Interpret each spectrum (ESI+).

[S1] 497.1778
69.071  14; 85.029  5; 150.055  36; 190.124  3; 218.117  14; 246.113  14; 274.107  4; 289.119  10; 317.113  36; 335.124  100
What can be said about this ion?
Ion C22H29N2O11+, likely [M+H]+ of C22H28N2O11; structure open. tR 287 s.
Assigned peaks: 335.124 C16H19N2O6+ | 317.113 C16H17N2O5+ | 289.119 C15H17N2O4+ | 246.113 C14H16NO3+ | 150.055 C8H8NO2+ | 85.029 C4H5O2+ | 69.071 C5H9+

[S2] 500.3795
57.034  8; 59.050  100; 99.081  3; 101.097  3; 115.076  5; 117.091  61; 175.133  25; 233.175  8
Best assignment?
[M+NH4]+ of C24H50O9, probably PPG (8), CC(O)COC(C)COC(C)COC(C)COC(C)COC(C)COC(C)COC(C)CO. tR 397 s.
Assigned peaks: 233.175 C12H25O4+ | 175.133 C9H19O3+ | 117.091 C6H13O2+ | 115.076 C6H11O2+ | 59.050 C3H7O+ | 57.034 C3H5O+
Structure candidates for C24H50O9 [M+NH4]+, most likely first: PPG (8), CC(O)COC(C)COC(C)COC(C)COC(C)COC(C)COC(C)COC(C)CO 0.72 | CC(O)COC(C)COC(C)COC(C)COCC(C)OCC(C)OCC(C)OCC(C)O 0.06 | none of these 0.22

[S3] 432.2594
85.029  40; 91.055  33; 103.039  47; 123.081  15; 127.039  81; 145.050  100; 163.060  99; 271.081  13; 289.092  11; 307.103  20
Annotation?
Best ion formula, uncertain: C21H38NO8+. tR 277 s.
Assigned peaks: 289.092 C12H17O8+ | 163.060 C6H11O5+ | 145.050 C6H9O4+ | 127.039 C6H7O3+ | 123.081 C8H11O+ | 103.039 C4H7O3+ | 91.055 C7H7+ | 85.029 C4H5O2+

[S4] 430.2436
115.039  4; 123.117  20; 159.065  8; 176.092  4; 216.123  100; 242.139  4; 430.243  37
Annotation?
[M+H]+ of C21H35NO8, probably COC(=O)CCC(=O)OCCN1C(C)(C)CC(OC(=O)CCC(=O)OC)CC1(C)C. Class: Carboxylic acids and derivatives. tR 279 s.
Assigned peaks: 430.243 precursor | 216.123 C10H18NO4+ | 176.092 C7H14NO4+ | 159.065 C7H11O4+ from *CCOC(=O)CCC(=O)OC | 123.117 C9H15+ | 115.039 C5H7O3+ from *C(=O)CCC(=O)OC
Structure candidates for C21H35NO8 [M+H]+, most likely first: COC(=O)CCC(=O)OCCN1C(C)(C)CC(OC(=O)CCC(=O)OC)CC1(C)C 0.77 | none of these 0.23

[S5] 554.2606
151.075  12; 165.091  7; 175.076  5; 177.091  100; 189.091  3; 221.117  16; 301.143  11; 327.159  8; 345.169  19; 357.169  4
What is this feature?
[M+NH4]+ of C27H36O11; a weak lead is COc1ccc(C2Oc3c(OC)cc(CCCO)cc3C2COC2OC(CO)C(O)C(O)C2O)cc1OC or something close to it. tR 306 s.
Assigned peaks: 357.169 C21H25O5+ | 345.169 C20H25O5+ | 327.159 C20H23O4+ | 301.143 C18H21O4+ | 221.117 C13H17O3+ | 177.091 C11H13O2+ | 175.076 C11H11O2+ | 165.091 C10H13O2+ | 151.075 C9H11O2+
Structure candidates for C27H36O11 [M+NH4]+, most likely first: COc1ccc(C2Oc3c(OC)cc(CCCO)cc3C2COC2OC(CO)C(O)C(O)C2O)cc1OC 0.51 | none of these 0.49

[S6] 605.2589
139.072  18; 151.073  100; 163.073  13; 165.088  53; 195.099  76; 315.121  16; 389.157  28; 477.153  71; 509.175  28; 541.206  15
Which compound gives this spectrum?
Best ion formula, uncertain: C29H42NaO12+. A better scan would help confirm this. tR 345 s.
Assigned peaks: 389.157 C19H26NaO7+ | 315.121 C16H20NaO5+ | 195.099 C9H16NaO3+ | 165.088 C8H14NaO2+ | 163.073 C8H12NaO2+ | 151.073 C7H12NaO2+ | 139.072 C6H12NaO2+

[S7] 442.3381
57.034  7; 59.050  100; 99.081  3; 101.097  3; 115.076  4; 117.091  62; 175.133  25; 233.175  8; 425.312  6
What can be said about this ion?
[M+NH4]+ of C21H44O8, probably PPG (7), CC(O)COC(C)COC(C)COC(C)COC(C)COC(C)COC(C)CO. Class: Organooxygen compounds. tR 373 s.
Assigned peaks: 425.312 C21H45O8+ (NH3 lost) | 233.175 C12H25O4+ | 175.133 C9H19O3+ | 117.091 C6H13O2+ | 115.076 C6H11O2+ | 59.050 C3H7O+ | 57.034 C3H5O+
Structure candidates for C21H44O8 [M+NH4]+, most likely first: PPG (7), CC(O)COC(C)COC(C)COC(C)COC(C)COC(C)COC(C)CO 0.86 | CC(O)COCC(C)OCC(C)OCC(C)OCC(C)OCC(C)OCC(C)O 0.03 | none of these 0.11

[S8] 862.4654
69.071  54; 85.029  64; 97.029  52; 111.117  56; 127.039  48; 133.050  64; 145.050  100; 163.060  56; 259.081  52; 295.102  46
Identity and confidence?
Best ion formula, uncertain: C38H72NO20+. tR 304 s.
Assigned peaks: 295.102 C11H19O9+ | 259.081 C11H15O7+ | 163.060 C6H11O5+ | 145.050 C6H9O4+ | 133.050 C5H9O4+ | 127.039 C6H7O3+ | 111.117 C8H15+ | 97.029 C5H5O2+ | 85.029 C4H5O2+ | 69.071 C5H9+

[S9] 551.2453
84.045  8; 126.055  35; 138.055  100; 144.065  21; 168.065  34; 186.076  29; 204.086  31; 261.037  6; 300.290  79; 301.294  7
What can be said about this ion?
Best ion formula, uncertain: C26H40NaO11+. This ion alone may not settle the call. tR 402 s.

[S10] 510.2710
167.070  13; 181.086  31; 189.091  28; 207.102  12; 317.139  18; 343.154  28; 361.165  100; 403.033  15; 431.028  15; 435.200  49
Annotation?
Ion C26H40NO9+, likely [M+NH4]+ of C26H36O9; structure open. A better scan would help confirm this. tR 302 s.
Assigned peaks: 361.165 C20H25O6+ | 317.139 C18H21O5+ | 207.102 C12H15O3+ | 189.091 C12H13O2+ | 181.086 C10H13O3+ | 167.070 C9H11O3+

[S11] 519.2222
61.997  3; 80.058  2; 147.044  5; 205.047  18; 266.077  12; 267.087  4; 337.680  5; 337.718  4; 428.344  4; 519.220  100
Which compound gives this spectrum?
Best ion formula, uncertain: C25H36NaO10+. A better scan would help confirm this. tR 357 s.
Assigned peaks: 519.220 precursor | 267.087 C13H15O6+ | 266.077 C11H15NaO6+• | 205.047 C9H10NaO4+ | 147.044 C9H7O2+

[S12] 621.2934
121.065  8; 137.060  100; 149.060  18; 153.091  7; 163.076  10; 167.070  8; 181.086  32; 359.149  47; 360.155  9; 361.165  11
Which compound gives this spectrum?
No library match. Ranked ion formulas (unconfirmed): C32H45O12+ 0.19. By mass alone: 121.065 C8H9O+. tR 337 s.

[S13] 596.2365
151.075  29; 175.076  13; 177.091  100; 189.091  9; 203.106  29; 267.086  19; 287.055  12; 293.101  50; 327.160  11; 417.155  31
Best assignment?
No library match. Ranked ion formulas (unconfirmed): C28H38NO13+ 0.24. tR 316 s.

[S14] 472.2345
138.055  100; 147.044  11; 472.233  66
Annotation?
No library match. Ranked ion formulas (unconfirmed): C26H34NO7+ 0.37. tR 313 s.

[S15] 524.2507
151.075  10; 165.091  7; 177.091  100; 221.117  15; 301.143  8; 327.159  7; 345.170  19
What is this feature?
Ion C26H38NO10+, likely [M+NH4]+ of C26H34O10; structure open. tR 323 s.
Assigned peaks: 345.170 C20H25O5+ | 327.159 C20H23O4+ | 301.143 C18H21O4+ | 221.117 C13H17O3+ | 177.091 C11H13O2+ | 165.091 C10H13O2+ | 151.075 C9H11O2+
Structure candidates for C26H34O10 [M+NH4]+, most likely first: COc1ccc(C2Oc3c(OC)cc(CCCO)cc3C2COC2OCC(O)C(O)C2O)cc1OC (in silico) 0.18 | none of these 0.82

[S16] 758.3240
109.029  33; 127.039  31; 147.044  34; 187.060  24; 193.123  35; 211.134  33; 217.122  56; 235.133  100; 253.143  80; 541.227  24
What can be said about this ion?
Best ion formula, uncertain: C35H52NO17+. tR 290 s.
Assigned peaks: 541.227 C26H37O12+ | 253.143 C14H21O4+ | 235.133 C14H19O3+ | 217.122 C14H17O2+ | 211.134 C12H19O3+ | 193.123 C12H17O2+ | 187.060 C8H11O5+ | 147.044 C9H7O2+ | 127.039 C6H7O3+ | 109.029 C6H5O2+

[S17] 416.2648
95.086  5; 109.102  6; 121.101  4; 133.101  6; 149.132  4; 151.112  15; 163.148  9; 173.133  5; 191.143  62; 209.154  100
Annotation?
Ion C21H38NO7+, likely [M+NH4]+ of C21H34O7; structure open. tR 286 s.
Assigned peaks: 209.154 C13H21O2+ | 191.143 C13H19O+ | 173.133 C13H17+ | 163.148 C12H19+ | 151.112 C10H15O+ | 149.132 C11H17+ | 133.101 C10H13+ | 121.101 C9H13+ | 109.102 C8H13+ | 95.086 C7H11+

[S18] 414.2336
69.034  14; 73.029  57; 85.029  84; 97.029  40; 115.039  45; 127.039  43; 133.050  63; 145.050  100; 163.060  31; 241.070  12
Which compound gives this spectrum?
[M+NH4]+ of C17H32O10; a weak lead is hexyl 6-O-pentopyranosylhexopyranoside, CCCCCCOC1OC(COC2OCC(O)C(O)C2O)C(O)C(O)C1O or something close to it. Class: Fatty Acyls. tR 272 s.
Assigned peaks: 163.060 C6H11O5+ | 145.050 C6H9O4+ | 133.050 C5H9O4+ | 127.039 C6H7O3+ | 115.039 C5H7O3+ | 97.029 C5H5O2+ | 85.029 C4H5O2+ | 73.029 C3H5O2+ | 69.034 C4H5O+
Structure candidates for C17H32O10 [M+NH4]+, most likely first: hexyl 6-O-pentopyranosylhexopyranoside, CCCCCCOC1OC(COC2OCC(O)C(O)C2O)C(O)C(O)C1O 0.42 | 1-Hexanol arabinosylglucoside, CCCCCCOC1OC(COC2OC(CO)C(O)C2O)C(O)C(O)C1O 0.09 | none of these 0.49

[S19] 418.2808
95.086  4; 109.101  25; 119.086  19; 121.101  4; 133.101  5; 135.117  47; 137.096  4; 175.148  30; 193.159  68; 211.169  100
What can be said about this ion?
Ion C21H40NO7+, likely [M+NH4]+ of C21H36O7; structure open. tR 288 s.
Assigned peaks: 211.169 C13H23O2+ | 193.159 C13H21O+ | 175.148 C13H19+ | 135.117 C10H15+ | 133.101 C10H13+ | 119.086 C9H11+ | 109.101 C8H13+

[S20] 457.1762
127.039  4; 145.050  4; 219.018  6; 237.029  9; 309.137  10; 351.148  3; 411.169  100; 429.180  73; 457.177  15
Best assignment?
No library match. Ranked ion formulas (unconfirmed): C19H29N4O7S+ 0.15. tR 288 s.

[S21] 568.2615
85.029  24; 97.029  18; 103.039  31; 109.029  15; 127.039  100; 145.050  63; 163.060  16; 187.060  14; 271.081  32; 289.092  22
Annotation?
Best ion formula, uncertain: C24H42NO14+. This ion alone may not settle the call. tR 326 s.
Assigned peaks: 289.092 C12H17O8+ | 271.081 C12H15O7+ | 187.060 C8H11O5+ | 163.060 C6H11O5+ | 145.050 C6H9O4+ | 127.039 C6H7O3+ | 109.029 C6H5O2+ | 103.039 C4H7O3+ | 97.029 C5H5O2+ | 85.029 C4H5O2+

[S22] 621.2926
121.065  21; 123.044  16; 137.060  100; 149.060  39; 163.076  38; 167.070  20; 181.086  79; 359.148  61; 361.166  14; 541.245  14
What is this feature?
Best ion formula, uncertain: C32H45O12+. A better scan would help confirm this. tR 313 s.
Assigned peaks: 541.245 C30H37O9+ (C2H8O3 lost) | 361.166 C20H25O6+ | 359.148 C20H23O6+ | 181.086 C10H13O3+ | 167.070 C9H11O3+ | 163.076 C10H11O2+ | 149.060 C9H9O2+ | 137.060 C8H9O2+ | 123.044 C7H7O2+ | 121.065 C8H9O+

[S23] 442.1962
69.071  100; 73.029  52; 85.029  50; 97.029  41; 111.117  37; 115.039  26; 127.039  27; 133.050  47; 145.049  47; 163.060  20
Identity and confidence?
Best ion formula, uncertain: C23H28N3O6+. A better scan would help confirm this. tR 305 s.
Assigned peaks: 163.060 C6H11O5+ | 145.049 C6H9O4+ | 133.050 C5H9O4+ | 127.039 C6H7O3+ | 115.039 C5H7O3+ | 111.117 C8H15+ | 97.029 C5H5O2+ | 85.029 C4H5O2+ | 73.029 C3H5O2+ | 69.071 C5H9+

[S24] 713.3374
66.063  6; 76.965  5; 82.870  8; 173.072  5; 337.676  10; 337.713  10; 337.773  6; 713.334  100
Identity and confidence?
Best ion formula, uncertain: C33H54NaO15+. This ion alone may not settle the call. tR 364 s.

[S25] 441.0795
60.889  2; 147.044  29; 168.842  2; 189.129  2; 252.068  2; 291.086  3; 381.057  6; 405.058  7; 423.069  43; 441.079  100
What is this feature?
Best ion formula, uncertain: C20H18NaO10+. tR 275 s.
Assigned peaks: 441.079 precursor | 423.069 C20H16NaO9+ (H2O lost) | 381.057 C18H14NaO8+ (C2H4O2 lost) | 147.044 C9H7O2+

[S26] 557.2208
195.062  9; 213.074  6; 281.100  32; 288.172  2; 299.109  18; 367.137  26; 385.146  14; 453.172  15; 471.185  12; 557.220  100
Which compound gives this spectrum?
[M+Na]+ of C24H38O13, probably CC(O)CC(=O)OC(C)CC(=O)OC(C)CC(=O)OC(C)CC(=O)OC(C)CC(=O)OC(C)CC(=O)O. tR 407 s.
Assigned peaks: 557.220 precursor | 453.172 C20H30NaO10+ | 385.146 C16H26NaO9+ | 367.137 C16H24NaO8+ | 299.109 C12H20NaO7+ | 281.100 C12H18NaO6+ | 213.074 C8H14NaO5+ | 195.062 C8H12NaO4+
Structure candidates for C24H38O13 [M+Na]+, most likely first: CC(O)CC(=O)OC(C)CC(=O)OC(C)CC(=O)OC(C)CC(=O)OC(C)CC(=O)OC(C)CC(=O)O 0.79 | none of these 0.21

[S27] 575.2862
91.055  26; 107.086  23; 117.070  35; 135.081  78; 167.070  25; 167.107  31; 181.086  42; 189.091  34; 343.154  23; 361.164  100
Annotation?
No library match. Ranked ion formulas (unconfirmed): C31H43O10+ 0.75. Assuming C31H43O10+: main product ions: 361.164 C20H25O6+, 343.154 C20H23O5+, 189.091 C12H13O2+, 181.086 C10H13O3+, 167.107 C10H15O2+, 167.070 C9H11O3+, 135.081 C9H11O+, 117.070 C9H9+, 107.086 C8H11+, 91.055 C7H7+. tR 307 s.

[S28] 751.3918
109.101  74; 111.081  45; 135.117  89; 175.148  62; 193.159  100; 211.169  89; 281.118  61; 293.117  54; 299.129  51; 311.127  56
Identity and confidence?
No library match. No confident formula. By mass alone: 135.117 C10H15+, 111.081 C7H11O+, 109.101 C8H13+. tR 327 s.

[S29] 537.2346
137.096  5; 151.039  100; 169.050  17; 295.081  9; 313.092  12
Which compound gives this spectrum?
Ion C27H37O11+, likely [M+H]+ of C27H36O11; structure open. tR 291 s.
Assigned peaks: 313.092 C14H17O8+ | 295.081 C14H15O7+ | 169.050 C8H9O4+ | 151.039 C8H7O3+ | 137.096 C9H13O+

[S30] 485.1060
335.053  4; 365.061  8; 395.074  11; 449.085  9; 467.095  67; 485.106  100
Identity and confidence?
Likely Isoscoparin, COc1cc(-c2cc(=O)c3c(O)c(C4OC(CO)C(O)C(O)C4O)c(O)cc3o2)ccc1O or a close isomer (C22H22O11, [M+Na]+). tR 271 s.
Assigned peaks: 485.106 precursor | 467.095 C22H20NaO10+ (H2O lost) | 395.074 C19H16NaO8+ (C3H6O3 lost) | 335.053 C17H12NaO6+
Structure candidates for C22H22O11 [M+Na]+, most likely first: Isoscoparin, COc1cc(-c2cc(=O)c3c(O)c(C4OC(CO)C(O)C(O)C4O)c(O)cc3o2)ccc1O 0.09 | Swertiajaponin, COc1cc2oc(-c3ccc(O)c(O)c3)cc(=O)c2c(O)c1C1OC(CO)C(O)C(O)C1O 0.04 | none of these 0.87

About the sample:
Species: Begonia
Acquired on: Orbitrap Fusion
Material: leaf
Setting: botanical garden, adult live plants
Project: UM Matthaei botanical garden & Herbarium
